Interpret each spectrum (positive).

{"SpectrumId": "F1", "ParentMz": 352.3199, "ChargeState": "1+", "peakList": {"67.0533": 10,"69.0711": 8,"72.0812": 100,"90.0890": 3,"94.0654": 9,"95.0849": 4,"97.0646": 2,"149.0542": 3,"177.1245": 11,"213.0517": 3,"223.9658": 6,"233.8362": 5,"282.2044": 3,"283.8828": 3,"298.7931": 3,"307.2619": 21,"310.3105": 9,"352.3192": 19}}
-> [M+H]+ of C22H41NO2; a weak lead is 2-(dimethylamino)ethyl (9Z,12Z)-octadeca-9,12-dienoate, CCCCCC=CCC=CCCCCCCCC(=O)OCCN(C)C or something close to it. Confidence 0.53.
Assigned peaks: 67.0533 = C5H7+; 72.0812 = C4H10N+; 94.0654 = C6H8N+; 95.0849 = C7H11+; 307.2619 = C20H35O2+ (C2H7N lost); 310.3105 = C20H40NO+ (C2H2O lost); 352.3192 = C22H42NO2+ (precursor)
Structure candidates for C22H41NO2 [M+H]+, most likely first: 2-(dimethylamino)ethyl (9Z,12Z)-octadeca-9,12-dienoate, CCCCCC=CCC=CCCCCCCCC(=O)OCCN(C)C, p=0.53; CCCCCC=CCC=CCCCCCCCC(=O)OC(C)N(C)C (in silico), p=0.03; something else, p=0.44

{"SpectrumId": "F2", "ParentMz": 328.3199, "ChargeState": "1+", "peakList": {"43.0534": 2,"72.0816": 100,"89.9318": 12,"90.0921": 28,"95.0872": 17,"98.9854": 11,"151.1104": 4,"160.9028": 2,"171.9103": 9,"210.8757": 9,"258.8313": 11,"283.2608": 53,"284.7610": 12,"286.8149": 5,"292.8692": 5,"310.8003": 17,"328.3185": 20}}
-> Tentative composition C20H42NO2+. This spectrum alone may not be enough to confirm it.

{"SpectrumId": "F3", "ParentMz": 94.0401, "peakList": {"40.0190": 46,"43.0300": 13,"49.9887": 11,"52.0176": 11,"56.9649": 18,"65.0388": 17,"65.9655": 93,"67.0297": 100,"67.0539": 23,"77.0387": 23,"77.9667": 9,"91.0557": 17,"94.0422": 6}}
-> Tentative composition C4H4N3+. This spectrum alone may not be enough to confirm it. Some main peaks are unassigned, so the spectrum may be mixed.

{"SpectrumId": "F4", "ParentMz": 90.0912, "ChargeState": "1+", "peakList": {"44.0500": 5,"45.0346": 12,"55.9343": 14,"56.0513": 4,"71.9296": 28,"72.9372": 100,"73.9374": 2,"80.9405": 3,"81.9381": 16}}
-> The ion is C4H12NO+. Some main peaks are unassigned, so the spectrum may be mixed.

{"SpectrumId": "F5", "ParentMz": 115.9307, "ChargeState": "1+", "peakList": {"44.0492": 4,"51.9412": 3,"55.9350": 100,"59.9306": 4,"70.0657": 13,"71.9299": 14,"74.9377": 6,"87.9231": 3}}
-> Likely inorganic or metal-containing ion. Confidence 0.80.

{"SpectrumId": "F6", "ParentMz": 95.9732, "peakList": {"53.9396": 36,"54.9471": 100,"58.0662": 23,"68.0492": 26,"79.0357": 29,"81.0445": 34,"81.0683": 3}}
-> Likely inorganic or metal-containing ion. Confidence 0.80.

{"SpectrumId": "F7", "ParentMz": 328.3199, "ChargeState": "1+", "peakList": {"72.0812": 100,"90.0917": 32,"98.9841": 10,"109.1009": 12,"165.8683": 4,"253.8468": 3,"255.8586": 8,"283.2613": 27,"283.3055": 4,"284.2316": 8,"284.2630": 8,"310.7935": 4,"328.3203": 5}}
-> Tentative composition C20H42NO2+. This spectrum alone may not be enough to confirm it. Confidence 0.75.
Assigned peaks: 72.0812 = C4H10N+; 90.0917 = C4H12NO+; 109.1009 = C8H13+; 283.2613 = C18H35O2+ (C2H7N lost); 328.3203 = C20H42NO2+ (precursor)
Structure candidates for C20H41NO2 [M+H]+, most likely first: 1-(dimethylamino)ethyl hexadecanoate, CCCCCCCCCCCCCCCC(=O)OC(C)N(C)C, p=0.13; 2-(dimethylamino)ethyl hexadecanoate, CCCCCCCCCCCCCCCC(=O)OCCN(C)C, p=0.10; something else, p=0.77

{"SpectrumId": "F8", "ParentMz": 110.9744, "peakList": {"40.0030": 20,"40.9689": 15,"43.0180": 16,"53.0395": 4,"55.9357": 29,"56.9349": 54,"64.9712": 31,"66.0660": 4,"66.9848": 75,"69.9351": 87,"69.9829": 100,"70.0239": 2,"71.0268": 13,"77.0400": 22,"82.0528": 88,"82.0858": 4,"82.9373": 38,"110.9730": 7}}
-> Likely inorganic or metal-containing ion. Confidence 0.80.

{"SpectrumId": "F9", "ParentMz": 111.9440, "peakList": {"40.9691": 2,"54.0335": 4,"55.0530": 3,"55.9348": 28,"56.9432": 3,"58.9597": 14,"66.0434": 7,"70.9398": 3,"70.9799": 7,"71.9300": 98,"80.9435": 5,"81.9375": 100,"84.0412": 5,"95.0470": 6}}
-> Likely inorganic or metal-containing ion. Confidence 0.80.

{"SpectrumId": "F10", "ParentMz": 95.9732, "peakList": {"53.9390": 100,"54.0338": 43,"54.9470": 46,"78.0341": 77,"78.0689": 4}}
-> Likely inorganic or metal-containing ion. Confidence 0.80.

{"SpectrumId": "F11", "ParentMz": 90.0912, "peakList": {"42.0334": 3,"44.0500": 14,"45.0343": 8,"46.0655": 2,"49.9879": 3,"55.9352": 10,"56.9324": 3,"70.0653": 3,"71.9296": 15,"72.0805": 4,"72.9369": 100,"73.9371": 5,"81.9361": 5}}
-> The ion is C4H12NO+. Some main peaks are unassigned, so the spectrum may be mixed.

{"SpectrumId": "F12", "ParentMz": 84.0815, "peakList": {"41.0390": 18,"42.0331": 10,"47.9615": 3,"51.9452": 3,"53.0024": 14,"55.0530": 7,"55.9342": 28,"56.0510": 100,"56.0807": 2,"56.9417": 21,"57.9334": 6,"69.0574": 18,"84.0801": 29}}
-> Neutral losses: C2H4 to 56.0510. Fragments with one fitting formula: 42.0331 C2H4N+, 41.0390 C3H5+. Formula: undetermined. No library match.

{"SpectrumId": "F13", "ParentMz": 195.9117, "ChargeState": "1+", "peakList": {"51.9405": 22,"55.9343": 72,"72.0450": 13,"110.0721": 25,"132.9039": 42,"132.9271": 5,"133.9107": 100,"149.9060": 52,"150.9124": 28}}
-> Likely inorganic or metal-containing ion. Confidence 0.80.

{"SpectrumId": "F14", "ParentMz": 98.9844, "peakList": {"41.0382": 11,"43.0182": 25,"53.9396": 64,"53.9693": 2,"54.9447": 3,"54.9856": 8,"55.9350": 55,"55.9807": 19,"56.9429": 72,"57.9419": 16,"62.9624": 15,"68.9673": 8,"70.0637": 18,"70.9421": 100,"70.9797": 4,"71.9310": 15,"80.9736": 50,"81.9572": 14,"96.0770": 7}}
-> Likely inorganic or metal-containing ion. Confidence 0.80.

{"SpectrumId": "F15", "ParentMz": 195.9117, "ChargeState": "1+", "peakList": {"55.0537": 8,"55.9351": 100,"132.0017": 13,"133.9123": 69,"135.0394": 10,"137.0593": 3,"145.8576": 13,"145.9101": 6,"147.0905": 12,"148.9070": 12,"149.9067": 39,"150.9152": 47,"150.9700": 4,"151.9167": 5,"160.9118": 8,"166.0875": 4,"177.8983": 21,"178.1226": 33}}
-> Likely inorganic or metal-containing ion. Confidence 0.65.

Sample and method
Organism or sample type: Homo sapiens
Acquired on: 6545 Q-TOF LC/MS
Title: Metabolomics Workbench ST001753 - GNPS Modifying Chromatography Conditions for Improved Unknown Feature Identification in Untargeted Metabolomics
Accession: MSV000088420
